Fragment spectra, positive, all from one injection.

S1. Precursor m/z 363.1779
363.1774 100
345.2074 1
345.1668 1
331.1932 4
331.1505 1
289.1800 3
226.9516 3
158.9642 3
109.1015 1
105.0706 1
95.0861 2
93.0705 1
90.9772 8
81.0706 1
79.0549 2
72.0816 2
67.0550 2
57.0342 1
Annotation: Tentative composition C18H28NaO6+. This scan alone may not settle the call. Retention 6.2 min. Collision energy 40.

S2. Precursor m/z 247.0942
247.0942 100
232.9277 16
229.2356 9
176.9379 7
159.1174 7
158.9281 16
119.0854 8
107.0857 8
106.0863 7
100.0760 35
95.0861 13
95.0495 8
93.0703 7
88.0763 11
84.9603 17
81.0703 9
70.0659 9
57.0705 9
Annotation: Low-mass fragments fit 119.0854 C9H11+, 107.0857 C8H11+, 106.0863 C4H12NO2+, 100.0760 C5H10NO+, 95.0861 C7H11+, 95.0495 C6H7O+, 93.0703 C7H9+, 88.0763 C4H10NO+, 81.0703 C6H9+, 70.0659 C4H8N+, 57.0705 C4H9+. Often a marker: 70.0659 (proline immonium); isomers are possible. The spectrum may be mixed. Retention 6.1 min. Collision energy 40.

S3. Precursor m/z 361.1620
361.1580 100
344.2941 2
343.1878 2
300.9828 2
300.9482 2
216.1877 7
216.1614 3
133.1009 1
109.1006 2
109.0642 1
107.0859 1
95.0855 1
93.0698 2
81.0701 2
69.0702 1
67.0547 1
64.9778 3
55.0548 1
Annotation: Low-mass fragments fit 133.1009 C10H13+, 107.0859 C8H11+, 95.0855 C7H11+, 93.0698 C7H9+, 81.0701 C6H9+, 69.0702 C5H9+, 67.0547 C5H7+, 55.0548 C4H7+. The spectrum may be mixed. Retention 6.2 min. Collision energy 40.

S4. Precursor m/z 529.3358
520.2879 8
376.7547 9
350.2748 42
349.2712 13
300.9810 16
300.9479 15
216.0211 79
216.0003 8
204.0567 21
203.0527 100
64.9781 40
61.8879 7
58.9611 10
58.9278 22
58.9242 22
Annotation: Tentative composition C26H50NaO9+. This scan alone may not settle the call. Retention 6.1 min. Collision energy 40.

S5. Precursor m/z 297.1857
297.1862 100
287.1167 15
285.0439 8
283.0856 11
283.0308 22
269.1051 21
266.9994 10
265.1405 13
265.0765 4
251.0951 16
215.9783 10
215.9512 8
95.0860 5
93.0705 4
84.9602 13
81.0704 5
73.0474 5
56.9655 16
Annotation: Low-mass fragments fit 95.0860 C7H11+, 93.0705 C7H9+, 81.0704 C6H9+. The spectrum may be mixed. Retention 6.2 min. Collision energy 40.

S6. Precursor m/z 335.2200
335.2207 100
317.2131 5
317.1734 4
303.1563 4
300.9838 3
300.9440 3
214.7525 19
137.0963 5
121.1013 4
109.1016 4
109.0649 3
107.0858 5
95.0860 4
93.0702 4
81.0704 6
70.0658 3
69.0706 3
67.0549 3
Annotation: Low-mass fragments fit 137.0963 C9H13O+, 121.1013 C9H13+, 109.1016 C8H13+, 109.0649 C7H9O+, 107.0858 C8H11+, 95.0860 C7H11+, 93.0702 C7H9+, 81.0704 C6H9+, 70.0658 C4H8N+, 69.0706 C5H9+, 67.0549 C5H7+. Often a marker: 70.0658 (proline immonium); isomers are possible. The spectrum may be mixed. Retention 6.2 min. Collision energy 40.

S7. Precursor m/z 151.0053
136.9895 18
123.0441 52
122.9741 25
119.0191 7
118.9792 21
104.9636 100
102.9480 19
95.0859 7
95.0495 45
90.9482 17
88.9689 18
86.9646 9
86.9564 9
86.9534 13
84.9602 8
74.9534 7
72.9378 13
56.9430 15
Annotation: Likely inorganic or metal-containing ion. (p = 0.80) The spectrum may be mixed. Retention 6.1 min. Collision energy 40.

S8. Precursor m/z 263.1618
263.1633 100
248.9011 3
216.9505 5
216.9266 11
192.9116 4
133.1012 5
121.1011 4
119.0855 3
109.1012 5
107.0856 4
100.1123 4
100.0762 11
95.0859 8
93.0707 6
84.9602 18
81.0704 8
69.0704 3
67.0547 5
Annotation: Composition C14H24NaO3+; not identified further. This ion alone may not settle the call. The spectrum may be mixed. Retention 6.2 min. Collision energy 40.

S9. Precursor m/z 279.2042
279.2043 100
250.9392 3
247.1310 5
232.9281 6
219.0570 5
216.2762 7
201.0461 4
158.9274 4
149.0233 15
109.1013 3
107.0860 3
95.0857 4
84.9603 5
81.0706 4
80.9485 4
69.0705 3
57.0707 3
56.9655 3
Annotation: Low-mass fragments fit 109.1013 C8H13+, 95.0857 C7H11+, 81.0706 C6H9+, 69.0705 C5H9+, 57.0707 C4H9+. The spectrum may be mixed. Retention 6.2 min. Collision energy 40.

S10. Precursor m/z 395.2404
395.2401 100 precursor
377.2309 3 C20H34NaO5+
335.2183 2
307.1879 2 C16H28NaO4+
251.1617 1 C13H24NaO3+
Annotation: Tentative composition C20H36NaO6+. (p = 0.62). Retention 6.1 min. Collision energy 40.

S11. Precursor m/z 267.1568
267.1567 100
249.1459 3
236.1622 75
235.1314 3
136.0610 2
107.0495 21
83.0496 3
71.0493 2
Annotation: Tentative composition C13H24NaO4+. This ion alone may not settle the call. Retention 6.1 min. Collision energy 40.

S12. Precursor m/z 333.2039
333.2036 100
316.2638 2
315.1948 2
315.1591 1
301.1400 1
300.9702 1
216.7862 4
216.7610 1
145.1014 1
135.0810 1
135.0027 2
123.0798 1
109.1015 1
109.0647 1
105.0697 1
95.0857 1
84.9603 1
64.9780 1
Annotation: Tentative composition C18H30NaO4+. Retention 6.1 min. Collision energy 40.

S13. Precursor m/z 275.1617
275.1617 100 precursor
257.1900 3
247.0862 2
159.1169 2 C12H15+
147.1167 4 C11H15+
145.1012 2 C11H13+
133.1015 4 C10H13+
131.0854 2 C10H11+
119.0859 5 C9H11+
107.0861 3 C8H11+
105.0703 6 C8H9+
95.0857 2 C7H11+
93.0704 3 C7H9+
91.0547 3 C7H7+
81.0704 3 C6H9+
79.0547 2 C6H7+
67.0548 2 C5H7+
55.0550 2 C4H7+
Annotation: Tentative composition C15H24NaO3+. This ion alone may not settle the call. (p = 0.86). Retention 6.1 min. Collision energy 40.

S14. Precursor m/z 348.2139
348.2156 100 precursor
331.1876 9 C18H28NaO4+
330.2048 4 C18H29NNaO3+
317.1731 2 C17H26NaO4+
316.1884 7 C17H27NNaO3+
316.1242 8
302.1729 4 C16H25NNaO3+
300.9691 4
220.1319 2 C11H19NNaO2+
214.9012 16
206.1167 3 C10H17NNaO2+
203.1054 4 C11H16NaO2+
195.0999 2 C9H16NaO3+
189.0892 2 C10H14NaO2+
136.0621 4
107.0858 3 C8H11+
91.0547 2 C7H7+
64.9781 2
Annotation: Composition C18H31NNaO4+; not identified further. This ion alone may not settle the call. (p = 0.96). Retention 6.2 min. Collision energy 40.

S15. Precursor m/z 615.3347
615.3348 100 precursor
597.3240 4 C29H50NaO11+
571.3458 19 C28H52NaO10+
553.3328 1
535.3007 1
529.3350 6 C26H50NaO9+
511.3173 2
367.2819 5 C20H40NaO4+
349.2713 5 C20H38NaO3+
300.9656 3
289.0533 13 C9H14NaO9+
279.8989 1
245.0630 7 C8H14NaO7+
203.0518 1
93.0698 1 C7H9+
81.0702 2 C6H9+
79.0542 1 C6H7+
64.9780 1
Annotation: Likely formula C29H52O12 ([M+Na]+, ion C29H52NaO12+). (p = 0.90). Retention 6.2 min. Collision energy 40.

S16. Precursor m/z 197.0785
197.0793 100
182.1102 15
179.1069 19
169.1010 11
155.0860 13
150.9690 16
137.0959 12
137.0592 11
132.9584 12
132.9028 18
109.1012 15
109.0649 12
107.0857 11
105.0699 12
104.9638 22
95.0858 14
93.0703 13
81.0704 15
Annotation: Tentative composition C8H14NaO4+. This spectrum alone may not be enough to confirm it. The spectrum may be mixed. Retention 6.2 min. Collision energy 40.

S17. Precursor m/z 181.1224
181.1222 100 precursor
163.1118 19 C11H15O+
149.0236 2
145.1012 7 C11H13+
139.0755 5 C8H11O2+
135.1169 25 C10H15+
134.9966 3
125.0599 2 C7H9O2+
121.1014 10 C9H13+
121.0649 2 C8H9O+
116.9862 4
107.0859 14 C8H11+
102.9707 3
95.0860 7 C7H11+
93.0704 7 C7H9+
84.9602 43
81.0705 3 C6H9+
79.0548 2 C6H7+
Annotation: [M+H]+ of C11H16O2; best candidate, uncertain: Dihydroactinidiolide, CC1(C)CCCC2(C)OC(=O)C=C12. (p = 0.57). Retention 6.1 min. Collision energy 40.
Chance of each structure for C11H16O2 [M+H]+: 0.57 Dihydroactinidiolide, CC1(C)CCCC2(C)OC(=O)C=C12 | 0.05 6,6,8-trimethyl-2-oxabicyclo[3.3.1]non-7-en-3-one, CC1=CC(C)(C)C2CC(=O)OC1C2 | 0.03 CC1=C(C)C2(C)CC(=O)OC2(C)C1 | 0.03 2-(3,3-dimethyl-2-bicyclo[2.2.1]heptanylidene)acetic acid, CC1(C)C(=CC(=O)O)C2CCC1C2 | 0.32 not listed

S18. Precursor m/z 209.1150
209.1154 100 precursor
191.1432 4
191.0705 4
177.0550 12
163.1115 3
151.1114 3 C10H15O+
150.1279 5
149.0602 5
133.1011 12 C10H13+
121.1010 3 C9H13+
121.0650 5 C8H9O+
107.0859 5 C8H11+
105.0703 4 C8H9+
93.0703 5 C7H9+
91.0548 8 C7H7+
84.9601 5
79.0546 3 C6H7+
57.0707 7 C4H9+
Annotation: Likely formula C10H18O3 ([M+Na]+, ion C10H18NaO3+). (p = 0.75). Retention 6.2 min. Collision energy 40.

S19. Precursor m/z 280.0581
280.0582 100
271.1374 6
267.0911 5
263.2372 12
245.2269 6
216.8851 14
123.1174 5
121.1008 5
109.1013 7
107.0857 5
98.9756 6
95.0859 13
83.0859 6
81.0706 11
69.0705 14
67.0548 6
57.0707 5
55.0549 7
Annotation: Low-mass fragments fit 95.0859 C7H11+, 83.0859 C6H11+, 81.0706 C6H9+, 69.0705 C5H9+, 67.0548 C5H7+, 57.0707 C4H9+, 55.0549 C4H7+. Retention 6.1 min. Collision energy 40.

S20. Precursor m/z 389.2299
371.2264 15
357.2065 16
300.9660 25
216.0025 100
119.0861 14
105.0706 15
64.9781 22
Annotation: Tentative composition C21H34NaO5+. This ion alone may not settle the call. The spectrum may be mixed. Retention 6.2 min. Collision energy 40.

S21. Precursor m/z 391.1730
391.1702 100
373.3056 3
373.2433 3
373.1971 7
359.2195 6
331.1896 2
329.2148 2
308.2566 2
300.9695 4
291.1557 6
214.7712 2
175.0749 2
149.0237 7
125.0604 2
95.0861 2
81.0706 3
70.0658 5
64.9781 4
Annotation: Low-mass fragments fit 125.0604 C7H9O2+, 95.0861 C7H11+, 81.0706 C6H9+, 70.0658 C4H8N+. Often a marker: 70.0658 (proline immonium); isomers are possible. The spectrum may be mixed. Retention 6.2 min. Collision energy 40.

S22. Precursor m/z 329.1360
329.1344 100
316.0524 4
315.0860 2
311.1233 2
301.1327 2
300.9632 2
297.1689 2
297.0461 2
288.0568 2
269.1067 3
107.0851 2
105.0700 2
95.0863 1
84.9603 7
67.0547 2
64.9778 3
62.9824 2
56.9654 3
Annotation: Low-mass fragments fit 105.0700 C8H9+, 95.0863 C7H11+, 67.0547 C5H7+. The spectrum may be mixed. Retention 6.1 min. Collision energy 40.

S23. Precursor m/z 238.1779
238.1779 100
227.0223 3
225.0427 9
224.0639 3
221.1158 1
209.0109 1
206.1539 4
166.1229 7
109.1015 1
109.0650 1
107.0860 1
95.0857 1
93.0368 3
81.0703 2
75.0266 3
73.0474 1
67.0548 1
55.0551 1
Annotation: Low-mass fragments fit 55.0551 C4H7+. Retention 6.2 min. Collision energy 40.

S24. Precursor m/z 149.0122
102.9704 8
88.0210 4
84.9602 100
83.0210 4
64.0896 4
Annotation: Likely inorganic or metal-containing ion. (p = 0.65). Retention 6.2 min. Collision energy 40.

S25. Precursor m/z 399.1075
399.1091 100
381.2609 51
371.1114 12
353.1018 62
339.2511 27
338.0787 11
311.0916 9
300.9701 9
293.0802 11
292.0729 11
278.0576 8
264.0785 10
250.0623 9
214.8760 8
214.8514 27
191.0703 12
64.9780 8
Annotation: Likely formula C21H18O8 ([M+H]+, ion C21H19O8+). The spectrum may be mixed. Retention 6.1 min. Collision energy 40.

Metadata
Organism: Triticum aestivum
Instrument: Thermo Q Exactive HF-X Orbitrap
Sample metadata: strain: Zhengmai 7698; method: positive polarity, C18; material: grain; extract: 80% methanol; chromatography: Reversed phase; Thermo Hypersil GOLD C18 (100 x 2.1mm, 1.9um); sample source: wheat grains
Dataset: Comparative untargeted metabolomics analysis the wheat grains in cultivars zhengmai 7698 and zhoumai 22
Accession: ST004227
